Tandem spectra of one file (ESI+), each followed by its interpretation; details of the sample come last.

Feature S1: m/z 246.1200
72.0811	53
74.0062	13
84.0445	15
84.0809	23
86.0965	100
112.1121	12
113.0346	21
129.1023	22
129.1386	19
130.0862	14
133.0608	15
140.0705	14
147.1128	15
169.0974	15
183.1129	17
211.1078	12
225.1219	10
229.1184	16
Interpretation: Low-mass fragments fit 147.1128 C6H15N2O2+, 112.1121 C7H14N+, 86.0965 C5H12N+, 84.0809 C5H10N+, 84.0445 C4H6NO+, 72.0811 C4H10N+. Possible markers: 86.0965 (leucine or isoleucine immonium), 84.0809 (lysine or pipecolate immonium), 84.0445 (glutamate or glutamine fragment). Eluted at 23 s.

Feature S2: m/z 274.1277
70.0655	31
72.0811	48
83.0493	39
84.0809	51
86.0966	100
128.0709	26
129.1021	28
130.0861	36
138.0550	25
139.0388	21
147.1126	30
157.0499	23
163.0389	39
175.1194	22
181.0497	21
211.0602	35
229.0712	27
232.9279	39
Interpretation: Best ion formula, uncertain: C12H20NO6+. (p = 0.53). Eluted at 29 s.
Peak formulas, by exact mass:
  70.0655: C4H8N+
  72.0811: C4H10N+
  83.0493: C5H7O+ loss of C7H13NO5
  84.0809: C5H10N+ loss of C7H10O6
  86.0966: C5H12N+ loss of C7H8O6
  128.0709: C6H10NO2+ loss of C6H10O4
  130.0861: C6H12NO2+ loss of C6H8O4
  138.0550: C7H8NO2+ loss of C5H12O4
  139.0388: C7H7O3+ loss of C5H13NO3
  157.0499: C7H9O4+ loss of C5H11NO2
  163.0389: C9H7O3+ loss of C3H13NO3
  181.0497: C9H9O4+ loss of C3H11NO2
  211.0602: C10H11O5+ loss of C2H9NO
  229.0712: C10H13O6+ loss of C2H7N

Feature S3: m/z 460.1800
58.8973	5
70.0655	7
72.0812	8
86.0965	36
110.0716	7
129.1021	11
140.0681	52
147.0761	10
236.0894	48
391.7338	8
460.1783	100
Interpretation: Low-mass fragments fit 147.0761 C5H11N2O3+, 86.0965 C5H12N+, 72.0812 C4H10N+, 70.0655 C4H8N+. Possible markers: 86.0965 (leucine or isoleucine immonium). Eluted at 35 s.

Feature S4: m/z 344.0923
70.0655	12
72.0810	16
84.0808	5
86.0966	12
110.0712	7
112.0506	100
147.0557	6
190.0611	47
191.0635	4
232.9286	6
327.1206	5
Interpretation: Low-mass fragments fit 86.0966 C5H12N+, 84.0808 C5H10N+, 72.0810 C4H10N+, 70.0655 C4H8N+. Tentative formulas, best first: C15H20Cl2N3O2+, score 0.17. Eluted at 41 s.

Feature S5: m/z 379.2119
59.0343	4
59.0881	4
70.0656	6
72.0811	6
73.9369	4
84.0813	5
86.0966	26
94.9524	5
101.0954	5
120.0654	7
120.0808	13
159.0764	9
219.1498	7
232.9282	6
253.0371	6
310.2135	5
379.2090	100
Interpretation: Low-mass fragments fit 159.0764 C6H11N2O3+, 120.0808 C8H10N+, 120.0654 C4H10NO3+, 86.0966 C5H12N+, 84.0813 C5H10N+, 72.0811 C4H10N+, 70.0656 C4H8N+. Possible markers: 120.0808 (phenylalanine immonium), 86.0966 (leucine or isoleucine immonium), 84.0813 (lysine or pipecolate immonium). Eluted at 43 s.

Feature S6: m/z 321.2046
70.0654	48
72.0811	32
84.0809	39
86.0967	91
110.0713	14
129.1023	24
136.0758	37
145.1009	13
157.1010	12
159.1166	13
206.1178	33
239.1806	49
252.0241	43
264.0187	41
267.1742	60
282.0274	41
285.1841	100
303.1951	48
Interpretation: Losses from the precursor: H2O to 303.1951, 2 H2O to 285.1841, 3 H2O to 267.1742. Low-mass fragments fit 159.1166 C12H15+, 157.1010 C12H13+, 145.1009 C11H13+, 86.0967 C5H12N+, 84.0809 C5H10N+, 72.0811 C4H10N+, 70.0654 C4H8N+. Possible markers: 86.0967 (leucine or isoleucine immonium), 84.0809 (lysine or pipecolate immonium), 70.0654 (proline immonium). Eluted at 99 s.

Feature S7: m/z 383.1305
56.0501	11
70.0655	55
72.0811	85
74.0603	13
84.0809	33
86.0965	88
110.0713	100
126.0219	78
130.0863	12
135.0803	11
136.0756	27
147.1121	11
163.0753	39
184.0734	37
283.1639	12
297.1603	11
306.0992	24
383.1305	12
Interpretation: Low-mass fragments fit 147.1121 C6H15N2O2+, 86.0965 C5H12N+, 84.0809 C5H10N+, 74.0603 C3H8NO+, 72.0811 C4H10N+, 70.0655 C4H8N+, 56.0501 C3H6N+. Possible markers: 84.0809 (lysine or pipecolate immonium), 70.0655 (proline immonium). Tentative formulas, best first: C17H24ClN4O2S+, score 0.16. Eluted at 104 s.

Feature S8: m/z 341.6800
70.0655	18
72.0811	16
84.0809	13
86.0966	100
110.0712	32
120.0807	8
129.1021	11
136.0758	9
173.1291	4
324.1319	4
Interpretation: Low-mass fragments fit 120.0807 C8H10N+, 86.0966 C5H12N+, 84.0809 C5H10N+, 72.0811 C4H10N+, 70.0655 C4H8N+. Possible markers: 86.0966 (leucine or isoleucine immonium), 70.0655 (proline immonium). Eluted at 107 s.

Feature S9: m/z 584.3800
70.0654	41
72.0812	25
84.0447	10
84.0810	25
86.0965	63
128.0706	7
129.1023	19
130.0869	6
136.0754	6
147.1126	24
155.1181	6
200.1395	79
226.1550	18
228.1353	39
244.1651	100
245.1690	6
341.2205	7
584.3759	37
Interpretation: Low-mass fragments fit 147.1126 C6H15N2O2+, 130.0869 C6H12NO2+, 86.0965 C5H12N+, 84.0810 C5H10N+, 84.0447 C4H6NO+, 72.0812 C4H10N+, 70.0654 C4H8N+. Possible markers: 86.0965 (leucine or isoleucine immonium), 84.0810 (lysine or pipecolate immonium), 70.0654 (proline immonium). Eluted at 122 s.

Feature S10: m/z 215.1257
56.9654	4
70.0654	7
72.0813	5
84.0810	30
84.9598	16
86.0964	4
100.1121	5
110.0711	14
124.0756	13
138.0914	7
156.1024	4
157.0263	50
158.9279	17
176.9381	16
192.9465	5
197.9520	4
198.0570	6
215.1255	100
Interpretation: Low-mass fragments fit 156.1024 C8H14NO2+, 86.0964 C5H12N+, 84.0810 C5H10N+, 72.0813 C4H10N+, 70.0654 C4H8N+. Possible markers: 84.0810 (lysine or pipecolate immonium). Eluted at 123 s.

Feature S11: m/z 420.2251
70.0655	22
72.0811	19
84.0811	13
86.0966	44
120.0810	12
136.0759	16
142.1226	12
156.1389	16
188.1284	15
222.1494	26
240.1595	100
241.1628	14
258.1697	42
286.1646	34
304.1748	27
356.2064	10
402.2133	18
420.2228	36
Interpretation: Losses from the precursor: H2O to 402.2133. Tentative formulas, best first: C19H34NO9+, score 0.63. If right, neutral C19H33NO9, [M+H]+. Under C19H34NO9+: assigned ions: 402.2133 C19H32NO8+, 356.2064 C18H30NO6+, 304.1748 C14H26NO6+, 286.1646 C14H24NO5+, 258.1697 C13H24NO4+, 240.1595 C13H22NO3+, 222.1494 C13H20NO2+, 188.1284 C9H18NO3+, 156.1389 C9H18NO+, 142.1226 C8H16NO+, 136.0759 C8H10NO+, 120.0810 C8H10N+, 86.0966 C5H12N+, 84.0811 C5H10N+, 72.0811 C4H10N+, 70.0655 C4H8N+. Eluted at 126 s.

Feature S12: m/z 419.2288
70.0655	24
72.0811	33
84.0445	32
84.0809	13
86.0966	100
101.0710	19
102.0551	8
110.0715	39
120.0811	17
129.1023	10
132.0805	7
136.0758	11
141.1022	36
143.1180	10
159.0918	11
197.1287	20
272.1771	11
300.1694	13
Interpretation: Best ion formula, uncertain: C21H31N4O5+. (p = 0.68). Eluted at 135 s.
Peak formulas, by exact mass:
  70.0655: C4H8N+
  72.0811: C4H10N+
  84.0445: C4H6NO+
  84.0809: C5H10N+
  86.0966: C5H12N+
  101.0710: C4H9N2O+
  102.0551: C4H8NO2+
  110.0715: C5H8N3+
  120.0811: C8H10N+
  129.1023: C6H13N2O+
  132.0805: C9H10N+
  136.0758: C8H10NO+
  141.1022: C7H13N2O+
  143.1180: C7H15N2O+
  159.0918: C10H11N2+
  197.1287: C10H17N2O2+
  300.1694: C17H22N3O2+ loss of C4H9NO3

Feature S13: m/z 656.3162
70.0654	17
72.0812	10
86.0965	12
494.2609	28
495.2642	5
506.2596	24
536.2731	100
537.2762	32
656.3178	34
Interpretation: Losses from the precursor: C6H10O5 to 494.2609. Low-mass fragments fit 86.0965 C5H12N+, 72.0812 C4H10N+, 70.0654 C4H8N+. Possible markers: 70.0654 (proline immonium). Eluted at 139 s.

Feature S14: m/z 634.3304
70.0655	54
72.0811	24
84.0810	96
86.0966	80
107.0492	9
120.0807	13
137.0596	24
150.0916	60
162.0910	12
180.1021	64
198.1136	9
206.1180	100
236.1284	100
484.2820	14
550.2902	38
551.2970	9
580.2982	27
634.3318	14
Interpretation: Losses from the precursor: 3 H2O to 580.2982. Low-mass fragments fit 120.0807 C8H10N+, 86.0966 C5H12N+, 84.0810 C5H10N+, 72.0811 C4H10N+, 70.0655 C4H8N+. Possible markers: 86.0966 (leucine or isoleucine immonium), 84.0810 (lysine or pipecolate immonium), 70.0655 (proline immonium). Eluted at 140 s.

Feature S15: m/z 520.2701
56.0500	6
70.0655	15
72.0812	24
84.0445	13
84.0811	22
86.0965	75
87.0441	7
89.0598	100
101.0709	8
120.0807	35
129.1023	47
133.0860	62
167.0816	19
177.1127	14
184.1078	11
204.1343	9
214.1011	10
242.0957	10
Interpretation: Low-mass fragments fit 120.0807 C8H10N+, 101.0709 C4H9N2O+, 89.0598 C4H9O2+, 87.0441 C4H7O2+, 86.0965 C5H12N+, 84.0811 C5H10N+, 84.0445 C4H6NO+, 72.0812 C4H10N+, 70.0655 C4H8N+, 56.0500 C3H6N+. Possible markers: 120.0807 (phenylalanine immonium), 89.0598 (polyethylene glycol unit), 86.0965 (leucine or isoleucine immonium). Eluted at 144 s.

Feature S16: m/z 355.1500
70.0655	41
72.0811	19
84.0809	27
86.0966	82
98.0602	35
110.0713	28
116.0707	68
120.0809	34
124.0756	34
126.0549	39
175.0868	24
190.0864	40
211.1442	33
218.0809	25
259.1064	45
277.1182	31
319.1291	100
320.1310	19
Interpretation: Likely formula C16H22N2O7 ([M+H]+, ion C16H23N2O7+). (p = 0.83). Eluted at 147 s.
Peak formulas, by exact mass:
  70.0655: C4H8N+
  72.0811: C4H10N+
  84.0809: C5H10N+
  86.0966: C5H12N+
  98.0602: C5H8NO+
  116.0707: C5H10NO2+
  120.0809: C8H10N+
  124.0756: C7H10NO+
  126.0549: C6H8NO2+
  175.0868: C10H11N2O+ loss of C6H12O6
  190.0864: C11H12NO2+ loss of C5H11NO5
  211.1442: C11H19N2O2+ loss of C5H4O5
  218.0809: C12H12NO3+ loss of C4H11NO4
  259.1064: C14H15N2O3+ loss of C2H8O4
  277.1182: C14H17N2O4+ loss of C2H6O3
  319.1291: C16H19N2O5+ loss of 2 H2O

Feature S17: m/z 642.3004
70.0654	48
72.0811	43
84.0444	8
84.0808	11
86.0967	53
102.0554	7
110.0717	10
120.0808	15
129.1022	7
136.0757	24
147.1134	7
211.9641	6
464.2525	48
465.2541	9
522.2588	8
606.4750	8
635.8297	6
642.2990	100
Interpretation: Low-mass fragments fit 120.0808 C8H10N+, 102.0554 C4H8NO2+, 86.0967 C5H12N+, 84.0808 C5H10N+, 84.0444 C4H6NO+, 72.0811 C4H10N+, 70.0654 C4H8N+. Possible markers: 120.0808 (phenylalanine immonium), 86.0967 (leucine or isoleucine immonium), 84.0808 (lysine or pipecolate immonium). Eluted at 150 s.

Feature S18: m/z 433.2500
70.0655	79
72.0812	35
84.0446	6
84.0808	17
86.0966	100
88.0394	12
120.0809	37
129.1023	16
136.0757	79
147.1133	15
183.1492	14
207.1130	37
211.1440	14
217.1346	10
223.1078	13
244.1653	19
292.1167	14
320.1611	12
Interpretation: Low-mass fragments fit 120.0809 C8H10N+, 88.0394 C3H6NO2+, 86.0966 C5H12N+, 84.0808 C5H10N+, 84.0446 C4H6NO+, 72.0812 C4H10N+, 70.0655 C4H8N+. Possible markers: 120.0809 (phenylalanine immonium), 86.0966 (leucine or isoleucine immonium), 84.0808 (lysine or pipecolate immonium). Eluted at 152 s.

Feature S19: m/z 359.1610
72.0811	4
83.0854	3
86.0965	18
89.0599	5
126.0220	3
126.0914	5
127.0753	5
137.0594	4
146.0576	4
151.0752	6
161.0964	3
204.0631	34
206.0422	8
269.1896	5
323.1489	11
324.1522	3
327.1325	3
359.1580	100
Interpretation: Low-mass fragments fit 89.0599 C4H9O2+, 86.0965 C5H12N+, 83.0854 C6H11+, 72.0811 C4H10N+. Possible markers: 89.0599 (polyethylene glycol unit), 86.0965 (leucine or isoleucine immonium). Eluted at 159 s.

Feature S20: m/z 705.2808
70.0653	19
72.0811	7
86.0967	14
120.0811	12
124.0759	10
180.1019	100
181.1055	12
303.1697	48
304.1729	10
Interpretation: Low-mass fragments fit 120.0811 C8H10N+, 86.0967 C5H12N+, 72.0811 C4H10N+, 70.0653 C4H8N+. Possible markers: 70.0653 (proline immonium). Eluted at 164 s.

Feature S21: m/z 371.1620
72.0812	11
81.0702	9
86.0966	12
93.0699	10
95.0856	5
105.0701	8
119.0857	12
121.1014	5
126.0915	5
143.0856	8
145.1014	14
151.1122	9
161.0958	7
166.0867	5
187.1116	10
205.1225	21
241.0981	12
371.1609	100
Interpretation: Best ion formula, uncertain: C20H23N2O5+. This scan alone may not settle the call. (p = 0.77). Eluted at 171 s.
Peak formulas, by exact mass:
  72.0812: C4H10N+
  81.0702: C6H9+
  86.0966: C5H12N+
  93.0699: C7H9+
  95.0856: C7H11+
  105.0701: C8H9+
  119.0857: C9H11+
  121.1014: C9H13+
  126.0915: C7H12NO+
  143.0856: C11H11+
  145.1014: C11H13+
  151.1122: C10H15O+
  161.0958: C11H13O+
  166.0867: C9H12NO2+
  187.1116: C13H15O+ loss of C7H8N2O4
  205.1225: C13H17O2+ loss of C7H6N2O3
  241.0981: C14H13N2O2+ loss of C6H10O3
  371.1609: C20H23N2O5+ (precursor)

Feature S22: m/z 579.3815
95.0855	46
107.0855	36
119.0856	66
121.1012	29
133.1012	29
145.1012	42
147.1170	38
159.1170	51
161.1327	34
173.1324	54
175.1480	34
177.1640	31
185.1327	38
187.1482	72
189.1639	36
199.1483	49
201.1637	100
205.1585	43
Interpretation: Low-mass fragments fit 173.1324 C13H17+, 161.1327 C12H17+, 159.1170 C12H15+, 147.1170 C11H15+, 145.1012 C11H13+, 133.1012 C10H13+, 121.1012 C9H13+, 119.0856 C9H11+, 107.0855 C8H11+, 95.0855 C7H11+. Tentative formulas, best first: C33H56O6P+, score 0.34. Eluted at 204 s.

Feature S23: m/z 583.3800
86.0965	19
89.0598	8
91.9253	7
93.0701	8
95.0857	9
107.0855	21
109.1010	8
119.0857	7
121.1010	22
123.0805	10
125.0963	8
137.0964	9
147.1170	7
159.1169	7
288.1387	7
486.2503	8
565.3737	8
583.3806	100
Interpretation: Low-mass fragments fit 159.1169 C12H15+, 147.1170 C11H15+, 121.1010 C9H13+, 119.0857 C9H11+, 109.1010 C8H13+, 107.0855 C8H11+, 95.0857 C7H11+, 93.0701 C7H9+, 89.0598 C4H9O2+, 86.0965 C5H12N+. Possible markers: 89.0598 (polyethylene glycol unit), 86.0965 (leucine or isoleucine immonium). Eluted at 206 s.

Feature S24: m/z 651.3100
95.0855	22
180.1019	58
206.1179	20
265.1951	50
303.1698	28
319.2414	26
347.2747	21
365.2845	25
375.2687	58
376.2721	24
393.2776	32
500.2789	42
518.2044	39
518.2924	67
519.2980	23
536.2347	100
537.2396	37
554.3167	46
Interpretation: Low-mass fragments fit 95.0855 C7H11+. Eluted at 211 s.

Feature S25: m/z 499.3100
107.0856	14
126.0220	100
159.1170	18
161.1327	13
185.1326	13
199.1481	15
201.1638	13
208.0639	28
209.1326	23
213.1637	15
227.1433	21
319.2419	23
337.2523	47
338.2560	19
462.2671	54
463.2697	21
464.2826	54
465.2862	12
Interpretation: Low-mass fragments fit 161.1327 C12H17+, 159.1170 C12H15+, 107.0856 C8H11+. Eluted at 214 s.

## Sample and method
Source: Mus musculus
Acquired on: Q Exactive
Preparation in this study: Fecal samples extracted and analysed by C18 reversed-phase UHPLC on a Thermo Q Exactive, positive-mode LC-MS/MS.
Study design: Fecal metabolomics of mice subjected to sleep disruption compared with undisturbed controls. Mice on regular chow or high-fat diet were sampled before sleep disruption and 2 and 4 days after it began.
Strain: C57BL/6N
Medium: high-fat diet
Time: day 4 of sleep disruption
Material: feces
Latitude and longitude as deposited: 42.06 N, 87.67 W
Method: C18 RP UHPLC, Q Exactive, positive mode
Treatment: control (no sleep disruption)
Project: ONR MouseStudy
